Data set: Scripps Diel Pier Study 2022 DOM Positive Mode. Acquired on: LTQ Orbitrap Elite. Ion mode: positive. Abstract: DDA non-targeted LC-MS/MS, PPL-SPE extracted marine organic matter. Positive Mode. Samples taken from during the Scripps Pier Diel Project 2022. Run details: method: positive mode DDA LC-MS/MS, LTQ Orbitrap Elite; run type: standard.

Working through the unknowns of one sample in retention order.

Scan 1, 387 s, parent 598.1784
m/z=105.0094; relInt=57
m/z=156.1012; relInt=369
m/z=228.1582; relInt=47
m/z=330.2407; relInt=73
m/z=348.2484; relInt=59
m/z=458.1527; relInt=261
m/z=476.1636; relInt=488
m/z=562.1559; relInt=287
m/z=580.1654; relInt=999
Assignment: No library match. Formula: undetermined. Mass differences fit H2O to 580.1654, 2 H2O to 562.1559. Small ions: 156.1012 C8H14NO2+.

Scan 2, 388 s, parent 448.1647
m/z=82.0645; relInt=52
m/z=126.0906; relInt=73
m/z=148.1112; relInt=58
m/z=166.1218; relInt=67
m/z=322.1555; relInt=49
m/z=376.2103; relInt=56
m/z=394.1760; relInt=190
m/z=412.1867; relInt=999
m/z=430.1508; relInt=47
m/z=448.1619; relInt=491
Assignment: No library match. Formula: undetermined. Mass differences fit HCl to 412.1867. Small ions: 166.1218 C10H16NO+, 148.1112 C10H14N+, 126.0906 C7H12NO+, 82.0645 C5H8N+.

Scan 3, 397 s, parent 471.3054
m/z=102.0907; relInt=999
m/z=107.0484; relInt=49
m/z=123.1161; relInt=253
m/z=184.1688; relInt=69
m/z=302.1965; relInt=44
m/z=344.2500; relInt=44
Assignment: C24H43N2O7+; most likely C24H42N2O7 as [M+H]+. No structure assigned. (p = 0.75).
Peak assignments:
184.1688 C11H22NO+
123.1161 C9H15+
107.0484 C7H7O+
102.0907 C5H12NO+

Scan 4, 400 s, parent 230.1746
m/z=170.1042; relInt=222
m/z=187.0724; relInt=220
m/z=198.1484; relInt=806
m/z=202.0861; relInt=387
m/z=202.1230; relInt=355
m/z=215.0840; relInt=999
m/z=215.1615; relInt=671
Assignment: The ion is C12H24NO3+. A better scan would help confirm this.

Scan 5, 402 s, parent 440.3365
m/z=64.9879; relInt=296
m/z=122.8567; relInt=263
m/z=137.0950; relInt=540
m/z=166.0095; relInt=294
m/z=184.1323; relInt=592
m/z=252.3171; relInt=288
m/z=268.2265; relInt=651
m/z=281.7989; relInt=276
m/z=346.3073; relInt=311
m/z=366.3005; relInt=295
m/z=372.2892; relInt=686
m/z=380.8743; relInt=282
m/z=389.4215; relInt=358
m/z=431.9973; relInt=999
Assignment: The ion is C25H46NO5+. A better scan would help confirm this.

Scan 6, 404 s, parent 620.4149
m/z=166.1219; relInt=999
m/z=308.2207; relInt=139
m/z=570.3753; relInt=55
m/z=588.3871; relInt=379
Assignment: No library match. Candidate ion formulas, none certain: C35H58NO8+, score 0.86. Under C35H58NO8+: main product ions: 588.3871 C34H54NO7+, 570.3753 C34H52NO6+, 308.2207 C18H30NO3+, 166.1219 C10H16NO+. Mass differences fit CH4O to 588.3871.

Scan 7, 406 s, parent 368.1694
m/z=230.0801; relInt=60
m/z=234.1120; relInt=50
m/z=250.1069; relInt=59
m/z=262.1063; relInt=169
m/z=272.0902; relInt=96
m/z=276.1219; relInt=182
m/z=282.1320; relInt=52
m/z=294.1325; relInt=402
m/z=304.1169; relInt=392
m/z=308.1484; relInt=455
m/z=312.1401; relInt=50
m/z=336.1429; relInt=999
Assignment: C18H26NO7+; most likely C18H25NO7 as [M+H]+. No structure assigned. (p = 0.80).
Peak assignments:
336.1429 C17H22NO6+
308.1484 C16H22NO5+
304.1169 C16H18NO5+
294.1325 C15H20NO5+
282.1320 C14H20NO5+
276.1219 C15H18NO4+
272.0902 C15H14NO4+
262.1063 C14H16NO4+
250.1069 C13H16NO4+
234.1120 C13H16NO3+

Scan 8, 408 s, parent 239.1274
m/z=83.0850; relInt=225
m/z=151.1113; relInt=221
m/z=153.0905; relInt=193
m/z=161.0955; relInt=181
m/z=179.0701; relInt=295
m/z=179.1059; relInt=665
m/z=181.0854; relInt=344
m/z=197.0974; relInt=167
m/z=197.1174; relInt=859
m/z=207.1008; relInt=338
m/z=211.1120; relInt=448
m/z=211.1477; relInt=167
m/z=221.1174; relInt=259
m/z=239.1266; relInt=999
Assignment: C13H19O4+; most likely C13H18O4 as [M+H]+. No structure assigned. (p = 0.89).
Peak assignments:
239.1266 precursor
207.1008 C12H15O3+
181.0854 C10H13O3+
179.1059 C11H15O2+
179.0701 C10H11O3+
161.0955 C11H13O+
153.0905 C9H13O2+
151.1113 C10H15O+
83.0850 C6H11+

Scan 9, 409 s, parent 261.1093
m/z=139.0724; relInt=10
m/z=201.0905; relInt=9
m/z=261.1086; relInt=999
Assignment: C13H18NaO4+; most likely C13H18O4 as [M+Na]+. No structure assigned. This ion alone may not settle the call. (p = 0.86).
Peak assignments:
261.1086 precursor
201.0905 C13H13O2+
139.0724 C6H12NaO2+

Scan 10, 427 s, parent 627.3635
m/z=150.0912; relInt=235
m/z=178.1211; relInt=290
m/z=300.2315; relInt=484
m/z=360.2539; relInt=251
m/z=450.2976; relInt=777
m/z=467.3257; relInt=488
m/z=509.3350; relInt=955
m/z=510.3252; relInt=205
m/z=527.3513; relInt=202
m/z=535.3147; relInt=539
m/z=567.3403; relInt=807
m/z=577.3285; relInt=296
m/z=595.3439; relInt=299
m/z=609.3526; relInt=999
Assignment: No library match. Formula: undetermined. Mass differences fit H2O to 609.3526, C2H4O2 to 567.3403. Small ions: 150.0912 C9H12NO+.

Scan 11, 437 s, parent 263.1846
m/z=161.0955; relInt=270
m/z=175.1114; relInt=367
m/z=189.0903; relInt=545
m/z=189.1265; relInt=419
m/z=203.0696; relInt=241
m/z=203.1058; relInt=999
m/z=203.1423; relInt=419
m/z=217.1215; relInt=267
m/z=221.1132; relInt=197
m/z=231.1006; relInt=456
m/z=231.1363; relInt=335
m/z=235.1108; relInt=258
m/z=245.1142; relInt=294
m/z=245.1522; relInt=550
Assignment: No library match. Formula: undetermined.

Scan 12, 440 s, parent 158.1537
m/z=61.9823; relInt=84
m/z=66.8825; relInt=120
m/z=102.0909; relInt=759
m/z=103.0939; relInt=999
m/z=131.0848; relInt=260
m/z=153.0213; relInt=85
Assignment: C9H20NO+; most likely C9H19NO as [M+H]+. No structure assigned. Some main peaks are unassigned, so the spectrum may be mixed.

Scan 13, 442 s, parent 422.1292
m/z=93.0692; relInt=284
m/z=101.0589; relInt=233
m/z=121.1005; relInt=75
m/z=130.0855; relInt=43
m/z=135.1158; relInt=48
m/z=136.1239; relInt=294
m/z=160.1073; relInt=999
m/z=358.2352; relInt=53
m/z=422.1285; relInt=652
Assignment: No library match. Formula: undetermined. Small ions: 160.1073 C6H14N3O2+, 121.1005 C9H13+, 93.0692 C7H9+.

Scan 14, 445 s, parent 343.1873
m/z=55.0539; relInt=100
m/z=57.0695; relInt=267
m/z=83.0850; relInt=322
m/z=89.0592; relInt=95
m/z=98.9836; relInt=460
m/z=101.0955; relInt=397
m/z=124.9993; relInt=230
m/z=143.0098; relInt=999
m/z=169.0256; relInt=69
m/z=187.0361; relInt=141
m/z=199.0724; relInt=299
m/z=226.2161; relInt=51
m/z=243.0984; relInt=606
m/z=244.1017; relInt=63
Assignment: [M+H]+ of C14H31O7P; best candidate, uncertain: bis(2-butoxyethyl) 2-hydroxyethyl phosphate, CCCCOCCOP(=O)(OCCO)OCCOCCCC. (p = 0.62).
Peak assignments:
243.0984 C8H20O6P+
199.0724 C6H16O5P+
187.0361 C4H12O6P+
169.0256 C4H10O5P+
143.0098 C2H8O5P+
124.9993 C2H6O4P+
101.0955 C6H13O+
98.9836 H4O4P+
89.0592 C4H9O2+
83.0850 C6H11+
57.0695 C4H9+
55.0539 C4H7+
Chance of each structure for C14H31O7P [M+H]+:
bis(2-butoxyethyl) 2-hydroxyethyl phosphate, CCCCOCCOP(=O)(OCCO)OCCOCCCC, p=0.62
CCCCOCCOCCOP(=O)(O)OCCOCCCC (in silico), p=0.05
none of these, p=0.33

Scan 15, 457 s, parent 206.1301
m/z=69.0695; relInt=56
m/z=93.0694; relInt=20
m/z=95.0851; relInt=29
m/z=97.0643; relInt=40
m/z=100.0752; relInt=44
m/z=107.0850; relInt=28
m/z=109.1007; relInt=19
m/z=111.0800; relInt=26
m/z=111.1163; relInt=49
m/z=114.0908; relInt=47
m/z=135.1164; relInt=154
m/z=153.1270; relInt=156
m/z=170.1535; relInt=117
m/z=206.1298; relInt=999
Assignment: Tentative composition C10H21ClNO+. (p = 0.80).
Peak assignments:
206.1298 precursor
170.1535 C10H20NO+
114.0908 C6H12NO+
111.1163 C8H15+
111.0800 C7H11O+
109.1007 C8H13+
107.0850 C8H11+
100.0752 C5H10NO+
97.0643 C6H9O+
95.0851 C7H11+
93.0694 C7H9+
69.0695 C5H9+
